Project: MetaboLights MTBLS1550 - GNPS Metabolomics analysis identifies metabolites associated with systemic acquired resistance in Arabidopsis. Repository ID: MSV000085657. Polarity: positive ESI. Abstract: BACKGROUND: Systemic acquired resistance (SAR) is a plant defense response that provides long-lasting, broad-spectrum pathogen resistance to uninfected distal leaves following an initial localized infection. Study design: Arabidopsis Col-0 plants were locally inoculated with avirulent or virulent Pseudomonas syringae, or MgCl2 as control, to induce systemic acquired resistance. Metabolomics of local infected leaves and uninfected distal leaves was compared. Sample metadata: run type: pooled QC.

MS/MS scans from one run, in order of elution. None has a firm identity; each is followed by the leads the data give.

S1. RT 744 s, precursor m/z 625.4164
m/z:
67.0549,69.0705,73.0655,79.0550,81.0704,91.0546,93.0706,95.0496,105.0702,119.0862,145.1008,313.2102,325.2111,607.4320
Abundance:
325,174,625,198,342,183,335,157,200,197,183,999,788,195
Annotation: The ion at 313.2102 would be the monomer if this is a proton-bound dimer. Fragments with one fitting formula: 119.0862 C9H11+, 105.0702 C8H9+, 95.0496 C6H7O+, 93.0706 C7H9+, 91.0546 C7H7+, 81.0704 C6H9+, 79.0550 C6H7+, 73.0655 C4H9O+, 69.0705 C5H9+, 67.0549 C5H7+. Commonly read as 91.0546 (benzyl or tropylium), though other structures fit. No confident formula. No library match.

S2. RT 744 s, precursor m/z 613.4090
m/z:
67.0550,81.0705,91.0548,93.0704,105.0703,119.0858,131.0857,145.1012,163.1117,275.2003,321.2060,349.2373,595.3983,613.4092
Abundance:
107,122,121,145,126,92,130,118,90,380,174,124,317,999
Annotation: Fragments with one fitting formula: 163.1117 C11H15O+, 145.1012 C11H13+, 131.0857 C10H11+, 119.0858 C9H11+, 105.0703 C8H9+, 93.0704 C7H9+, 91.0548 C7H7+, 81.0705 C6H9+. Commonly read as 91.0548 (benzyl or tropylium), though other structures fit. No confident formula. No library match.

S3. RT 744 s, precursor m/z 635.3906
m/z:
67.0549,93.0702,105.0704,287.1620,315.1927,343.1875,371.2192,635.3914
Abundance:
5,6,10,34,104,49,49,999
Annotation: Ion C37H56NaO7+, likely [M+Na]+ of C37H56O7; structure open. Estimated probability 0.73.
Peak assignments: 67.0549: C5H7+ | 93.0702: C7H9+ | 105.0704: C8H9+ | 287.1620: C16H24NaO3+ | 315.1927: C18H28NaO3+ | 371.2192: C21H32NaO4+ | 635.3914: C37H56NaO7+ precursor

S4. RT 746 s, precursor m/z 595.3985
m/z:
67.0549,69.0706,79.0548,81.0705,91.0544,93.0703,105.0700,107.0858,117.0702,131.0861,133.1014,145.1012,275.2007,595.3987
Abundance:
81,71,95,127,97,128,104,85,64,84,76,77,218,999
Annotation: Ranked ion formulas (unconfirmed): C37H55O6+ 0.77. Assuming C37H55O6+: main product ions: 275.2007 C18H27O2+, 145.1012 C11H13+, 133.1014 C10H13+, 131.0861 C10H11+, 117.0702 C9H9+, 107.0858 C8H11+, 105.0700 C8H9+, 93.0703 C7H9+, 91.0544 C7H7+, 81.0705 C6H9+, 79.0548 C6H7+, 69.0706 C5H9+, 67.0549 C5H7+. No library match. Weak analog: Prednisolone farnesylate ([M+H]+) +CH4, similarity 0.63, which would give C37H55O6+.

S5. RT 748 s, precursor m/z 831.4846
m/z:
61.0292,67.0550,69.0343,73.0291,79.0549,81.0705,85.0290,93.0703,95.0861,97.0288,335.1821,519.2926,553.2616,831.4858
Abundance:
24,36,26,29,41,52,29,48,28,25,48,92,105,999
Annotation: Fragments with one fitting formula: 97.0288 C5H5O2+, 95.0861 C7H11+, 93.0703 C7H9+, 85.0290 C4H5O2+, 81.0705 C6H9+, 79.0549 C6H7+, 73.0291 C3H5O2+. No confident formula. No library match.

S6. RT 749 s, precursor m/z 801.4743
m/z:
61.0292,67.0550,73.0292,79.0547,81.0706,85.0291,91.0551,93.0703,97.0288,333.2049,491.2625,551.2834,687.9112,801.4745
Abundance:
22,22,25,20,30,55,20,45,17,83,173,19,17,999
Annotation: Fragments with one fitting formula: 97.0288 C5H5O2+, 93.0703 C7H9+, 85.0291 C4H5O2+, 79.0547 C6H7+. No confident formula. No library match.

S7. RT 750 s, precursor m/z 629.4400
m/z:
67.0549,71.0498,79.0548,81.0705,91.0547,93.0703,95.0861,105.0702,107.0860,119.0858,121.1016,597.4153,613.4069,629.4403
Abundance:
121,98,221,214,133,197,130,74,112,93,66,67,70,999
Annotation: Precursor loses CH4O to 597.4153. Ranked ion formulas (unconfirmed): C38H61O7+ 0.88. If right, neutral C38H60O7, [M+H]+. Assuming C38H61O7+: main product ions: 597.4153 C37H57O6+, 121.1016 C9H13+, 119.0858 C9H11+, 107.0860 C8H11+, 105.0702 C8H9+, 95.0861 C7H11+, 93.0703 C7H9+, 91.0547 C7H7+, 81.0705 C6H9+, 79.0548 C6H7+, 71.0498 C4H7O+, 67.0549 C5H7+. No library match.

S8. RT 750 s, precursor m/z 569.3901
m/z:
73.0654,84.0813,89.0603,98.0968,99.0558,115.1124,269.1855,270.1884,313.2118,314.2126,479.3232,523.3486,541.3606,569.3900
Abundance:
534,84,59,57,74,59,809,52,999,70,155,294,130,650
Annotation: Precursor loses C2H4 to 541.3606. Fragments with one fitting formula: 115.1124 C7H15O+, 99.0558 C4H7N2O+, 98.0968 C6H12N+, 89.0603 C4H9O2+, 84.0813 C5H10N+, 73.0654 C4H9O+. No confident formula. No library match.

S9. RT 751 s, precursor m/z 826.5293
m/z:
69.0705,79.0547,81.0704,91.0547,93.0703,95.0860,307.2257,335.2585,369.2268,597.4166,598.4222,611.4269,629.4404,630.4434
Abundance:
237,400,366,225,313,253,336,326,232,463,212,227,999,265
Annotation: Fragments with one fitting formula: 95.0860 C7H11+, 93.0703 C7H9+, 91.0547 C7H7+, 81.0704 C6H9+, 79.0547 C6H7+, 69.0705 C5H9+. Commonly read as 91.0547 (benzyl or tropylium), though other structures fit. No confident formula. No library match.

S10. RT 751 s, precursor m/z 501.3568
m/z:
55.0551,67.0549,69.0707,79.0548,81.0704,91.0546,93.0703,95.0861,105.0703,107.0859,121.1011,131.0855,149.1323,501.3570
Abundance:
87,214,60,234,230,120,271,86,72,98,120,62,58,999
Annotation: Best ion formula, uncertain: C31H49O5+.
Peak assignments: 55.0551: C4H7+ | 67.0549: C5H7+ | 69.0707: C5H9+ | 79.0548: C6H7+ | 81.0704: C6H9+ | 91.0546: C7H7+ | 93.0703: C7H9+ | 95.0861: C7H11+ | 105.0703: C8H9+ | 107.0859: C8H11+ | 121.1011: C9H13+ | 131.0855: C10H11+ | 149.1323: C11H17+ | 501.3570: C31H49O5+ precursor

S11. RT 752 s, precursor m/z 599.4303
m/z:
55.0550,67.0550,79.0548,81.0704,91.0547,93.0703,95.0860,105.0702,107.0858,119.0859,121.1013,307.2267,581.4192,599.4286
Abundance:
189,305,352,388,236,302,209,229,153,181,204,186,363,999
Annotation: Best ion formula, uncertain: C37H59O6+. Estimated probability 0.56.
Peak assignments: 55.0550: C4H7+ | 67.0550: C5H7+ | 79.0548: C6H7+ | 81.0704: C6H9+ | 91.0547: C7H7+ | 93.0703: C7H9+ | 95.0860: C7H11+ | 105.0702: C8H9+ | 107.0858: C8H11+ | 119.0859: C9H11+ | 121.1013: C9H13+ | 307.2267: C19H31O3+ | 599.4286: C37H59O6+ precursor

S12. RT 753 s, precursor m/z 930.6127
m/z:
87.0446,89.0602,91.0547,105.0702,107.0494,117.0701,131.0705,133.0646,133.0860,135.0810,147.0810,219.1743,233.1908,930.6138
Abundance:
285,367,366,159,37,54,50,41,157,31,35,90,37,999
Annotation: Ion C49H88NO15+, likely [M+NH4]+ of C49H84O15; structure open. Estimated probability 0.82.
Peak assignments: 87.0446: C4H7O2+ | 89.0602: C4H9O2+ | 91.0547: C7H7+ | 105.0702: C8H9+ | 107.0494: C7H7O+ | 117.0701: C9H9+ | 131.0705: C6H11O3+ | 133.0646: C9H9O+ | 133.0860: C6H13O3+ | 135.0810: C9H11O+ | 147.0810: C10H11O+ | 219.1743: C15H23O+ | 233.1908: C16H25O+ | 930.6138: C49H88NO15+ precursor

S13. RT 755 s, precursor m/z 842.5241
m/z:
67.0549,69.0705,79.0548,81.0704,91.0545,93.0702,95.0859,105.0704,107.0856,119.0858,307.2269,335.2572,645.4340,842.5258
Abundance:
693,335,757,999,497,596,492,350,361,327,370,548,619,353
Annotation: Fragments with one fitting formula: 119.0858 C9H11+, 107.0856 C8H11+, 105.0704 C8H9+, 95.0859 C7H11+, 93.0702 C7H9+, 91.0545 C7H7+, 81.0704 C6H9+, 79.0548 C6H7+, 69.0705 C5H9+, 67.0549 C5H7+. Commonly read as 91.0545 (benzyl or tropylium), though other structures fit. No confident formula. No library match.

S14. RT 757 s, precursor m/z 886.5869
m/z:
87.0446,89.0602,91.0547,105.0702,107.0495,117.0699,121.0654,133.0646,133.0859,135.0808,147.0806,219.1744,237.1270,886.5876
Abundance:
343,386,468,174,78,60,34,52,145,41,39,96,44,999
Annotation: Ion C47H84NO14+, likely [M+NH4]+ of C47H80O14; structure open. Estimated probability 0.76.
Peak assignments: 87.0446: C4H7O2+ | 91.0547: C7H7+ | 105.0702: C8H9+ | 107.0495: C7H7O+ | 117.0699: C9H9+ | 121.0654: C8H9O+ | 133.0646: C9H9O+ | 135.0808: C9H11O+ | 147.0806: C10H11O+ | 219.1744: C15H23O+ | 237.1270: C17H17O+ | 886.5876: C47H84NO14+ precursor

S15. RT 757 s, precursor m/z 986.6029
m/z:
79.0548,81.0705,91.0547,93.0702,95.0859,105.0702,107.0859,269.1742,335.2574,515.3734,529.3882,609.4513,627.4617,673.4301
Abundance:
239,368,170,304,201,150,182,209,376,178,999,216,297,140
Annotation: Fragments with one fitting formula: 107.0859 C8H11+, 105.0702 C8H9+, 95.0859 C7H11+, 93.0702 C7H9+, 91.0547 C7H7+, 81.0705 C6H9+, 79.0548 C6H7+. Commonly read as 91.0547 (benzyl or tropylium), though other structures fit. No confident formula. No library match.
